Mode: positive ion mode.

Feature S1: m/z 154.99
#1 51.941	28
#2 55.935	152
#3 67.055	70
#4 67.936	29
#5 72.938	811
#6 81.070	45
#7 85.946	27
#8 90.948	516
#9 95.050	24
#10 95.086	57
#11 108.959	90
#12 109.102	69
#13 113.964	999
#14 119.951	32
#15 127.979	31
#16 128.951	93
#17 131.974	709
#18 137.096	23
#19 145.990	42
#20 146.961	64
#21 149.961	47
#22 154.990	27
Reads as inorganic or metal-containing ion. It comes off at 2.5 min.

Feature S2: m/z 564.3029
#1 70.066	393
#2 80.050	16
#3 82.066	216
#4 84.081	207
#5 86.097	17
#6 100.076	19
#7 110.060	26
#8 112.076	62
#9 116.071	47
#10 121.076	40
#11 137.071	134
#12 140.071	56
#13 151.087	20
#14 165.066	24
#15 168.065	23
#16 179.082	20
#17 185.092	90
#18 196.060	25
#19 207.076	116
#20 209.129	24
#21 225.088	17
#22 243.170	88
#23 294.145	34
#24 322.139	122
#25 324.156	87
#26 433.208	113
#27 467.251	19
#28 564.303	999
Fragments with one fitting formula: 151.087 C8H11N2O+, 140.071 C7H10NO2+, 137.071 C7H9N2O+, 121.076 C7H9N2+, 116.071 C5H10NO2+, 112.076 C6H10NO+, 110.060 C6H8NO+, 84.081 C5H10N+. It comes off at 2.5 min.

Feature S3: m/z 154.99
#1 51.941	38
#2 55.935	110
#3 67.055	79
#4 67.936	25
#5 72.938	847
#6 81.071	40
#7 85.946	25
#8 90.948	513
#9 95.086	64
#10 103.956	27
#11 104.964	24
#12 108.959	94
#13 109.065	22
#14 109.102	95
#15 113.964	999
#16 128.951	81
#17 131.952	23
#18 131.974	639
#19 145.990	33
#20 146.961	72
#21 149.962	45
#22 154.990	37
Reads as inorganic or metal-containing ion. It comes off at 2.5 min.

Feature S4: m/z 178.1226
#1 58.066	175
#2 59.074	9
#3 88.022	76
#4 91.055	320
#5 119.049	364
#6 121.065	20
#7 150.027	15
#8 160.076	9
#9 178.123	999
Fragments with one fitting formula: 121.065 C8H9O+, 91.055 C7H7+. It comes off at 2.5 min.

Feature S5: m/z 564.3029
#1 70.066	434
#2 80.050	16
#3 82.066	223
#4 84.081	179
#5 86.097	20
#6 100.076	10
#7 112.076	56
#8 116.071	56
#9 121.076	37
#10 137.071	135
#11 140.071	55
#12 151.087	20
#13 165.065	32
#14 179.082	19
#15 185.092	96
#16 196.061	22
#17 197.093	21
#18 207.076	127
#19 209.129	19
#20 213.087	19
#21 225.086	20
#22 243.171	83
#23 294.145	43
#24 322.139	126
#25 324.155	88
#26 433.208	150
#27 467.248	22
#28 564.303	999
Fragments with one fitting formula: 140.071 C7H10NO2+, 137.071 C7H9N2O+, 121.076 C7H9N2+, 116.071 C5H10NO2+, 112.076 C6H10NO+, 84.081 C5H10N+, 82.066 C5H8N+. It comes off at 2.5 min.

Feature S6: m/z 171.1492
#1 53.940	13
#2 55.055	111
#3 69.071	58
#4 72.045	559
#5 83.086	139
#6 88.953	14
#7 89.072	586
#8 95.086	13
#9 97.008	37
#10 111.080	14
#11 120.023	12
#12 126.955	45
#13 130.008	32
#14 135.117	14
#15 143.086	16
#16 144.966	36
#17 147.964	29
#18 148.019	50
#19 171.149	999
Fragments with one fitting formula: 89.072 C3H9N2O+, 83.086 C6H11+. It comes off at 2.5 min.

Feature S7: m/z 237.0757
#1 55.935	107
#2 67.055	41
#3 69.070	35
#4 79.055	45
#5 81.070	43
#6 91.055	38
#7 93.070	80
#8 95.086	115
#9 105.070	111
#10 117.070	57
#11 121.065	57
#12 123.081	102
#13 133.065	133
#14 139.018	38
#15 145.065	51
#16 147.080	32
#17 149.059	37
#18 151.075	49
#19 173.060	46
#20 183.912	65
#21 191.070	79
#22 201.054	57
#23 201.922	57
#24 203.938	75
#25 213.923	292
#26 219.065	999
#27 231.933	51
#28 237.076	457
Fragments with one fitting formula: 123.081 C8H11O+, 121.065 C8H9O+, 117.070 C9H9+, 105.070 C8H9+, 95.086 C7H11+, 93.070 C7H9+. It comes off at 2.5 min.

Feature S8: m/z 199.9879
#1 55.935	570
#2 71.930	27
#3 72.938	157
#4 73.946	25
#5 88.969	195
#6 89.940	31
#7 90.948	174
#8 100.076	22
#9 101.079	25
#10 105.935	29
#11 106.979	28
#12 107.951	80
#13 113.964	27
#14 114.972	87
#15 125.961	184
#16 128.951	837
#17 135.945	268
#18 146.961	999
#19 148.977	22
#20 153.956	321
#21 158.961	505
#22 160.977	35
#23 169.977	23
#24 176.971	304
Reads as inorganic or metal-containing ion. It comes off at 2.5 min.

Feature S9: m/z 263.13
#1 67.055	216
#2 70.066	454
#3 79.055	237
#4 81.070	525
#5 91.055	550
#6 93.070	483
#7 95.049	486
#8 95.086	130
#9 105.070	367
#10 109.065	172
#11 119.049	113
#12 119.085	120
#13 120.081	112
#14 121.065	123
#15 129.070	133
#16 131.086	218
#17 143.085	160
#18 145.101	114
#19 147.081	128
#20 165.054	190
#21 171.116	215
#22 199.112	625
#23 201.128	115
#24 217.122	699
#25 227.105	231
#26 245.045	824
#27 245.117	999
Fragments with one fitting formula: 145.101 C11H13+, 131.086 C10H11+, 129.070 C10H9+, 121.065 C8H9O+, 120.081 C8H10N+, 105.070 C8H9+, 95.086 C7H11+, 95.049 C6H7O+, 93.070 C7H9+, 91.055 C7H7+, 81.070 C6H9+, 79.055 C6H7+, 70.066 C4H8N+, 67.055 C5H7+. It comes off at 2.6 min.

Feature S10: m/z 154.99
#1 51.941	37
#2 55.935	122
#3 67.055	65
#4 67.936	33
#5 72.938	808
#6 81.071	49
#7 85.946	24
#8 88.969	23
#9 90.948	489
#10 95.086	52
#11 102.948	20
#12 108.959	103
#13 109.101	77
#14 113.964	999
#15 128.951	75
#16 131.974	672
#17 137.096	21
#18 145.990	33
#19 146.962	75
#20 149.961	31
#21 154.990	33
Reads as inorganic or metal-containing ion. It comes off at 2.6 min.

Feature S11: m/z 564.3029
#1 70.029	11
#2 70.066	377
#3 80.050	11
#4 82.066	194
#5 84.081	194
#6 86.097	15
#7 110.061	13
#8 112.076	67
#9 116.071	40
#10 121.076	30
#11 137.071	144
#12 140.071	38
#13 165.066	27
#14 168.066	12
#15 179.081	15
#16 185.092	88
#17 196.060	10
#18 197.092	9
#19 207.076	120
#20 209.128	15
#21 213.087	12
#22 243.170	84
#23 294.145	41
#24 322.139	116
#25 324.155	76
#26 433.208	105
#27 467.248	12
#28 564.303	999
Fragments with one fitting formula: 140.071 C7H10NO2+, 137.071 C7H9N2O+, 121.076 C7H9N2+, 116.071 C5H10NO2+, 112.076 C6H10NO+, 84.081 C5H10N+, 82.066 C5H8N+. It comes off at 2.6 min.

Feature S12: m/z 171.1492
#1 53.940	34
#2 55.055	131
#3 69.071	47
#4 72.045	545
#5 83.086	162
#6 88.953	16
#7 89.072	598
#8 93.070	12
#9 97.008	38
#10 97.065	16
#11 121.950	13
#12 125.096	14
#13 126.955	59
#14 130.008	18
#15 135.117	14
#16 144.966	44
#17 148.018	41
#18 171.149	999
Fragments with one fitting formula: 89.072 C3H9N2O+, 83.086 C6H11+. It comes off at 2.6 min.

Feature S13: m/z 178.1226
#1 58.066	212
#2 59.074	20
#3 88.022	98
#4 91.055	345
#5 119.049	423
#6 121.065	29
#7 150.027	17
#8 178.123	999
Fragments with one fitting formula: 121.065 C8H9O+, 91.055 C7H7+. It comes off at 2.6 min.

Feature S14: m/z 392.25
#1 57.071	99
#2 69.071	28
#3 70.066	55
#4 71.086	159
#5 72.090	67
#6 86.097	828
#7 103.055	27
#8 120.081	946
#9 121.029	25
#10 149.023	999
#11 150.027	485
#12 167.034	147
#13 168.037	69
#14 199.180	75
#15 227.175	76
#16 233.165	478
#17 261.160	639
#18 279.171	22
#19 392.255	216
Fragments with one fitting formula: 149.023 C8H5O3+, 120.081 C8H10N+, 86.097 C5H12N+. It comes off at 2.6 min.

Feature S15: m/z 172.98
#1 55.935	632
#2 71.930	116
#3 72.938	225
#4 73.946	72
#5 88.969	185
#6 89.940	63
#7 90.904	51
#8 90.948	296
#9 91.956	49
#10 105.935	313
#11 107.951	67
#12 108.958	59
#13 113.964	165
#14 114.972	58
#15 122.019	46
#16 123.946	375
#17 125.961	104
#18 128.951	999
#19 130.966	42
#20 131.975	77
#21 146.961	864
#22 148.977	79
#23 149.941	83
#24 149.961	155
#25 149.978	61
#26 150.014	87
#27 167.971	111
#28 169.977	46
Reads as inorganic or metal-containing ion. It comes off at 2.6 min.

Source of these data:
Source: Penicillium expansum
Instrument: Q Exactive Plus
Preparation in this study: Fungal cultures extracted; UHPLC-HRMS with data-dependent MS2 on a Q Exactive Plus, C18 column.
Method: UHPLC-HRMS ddMS2 C18 Q Exactive Plus
Title: environmental fungi dataset 01
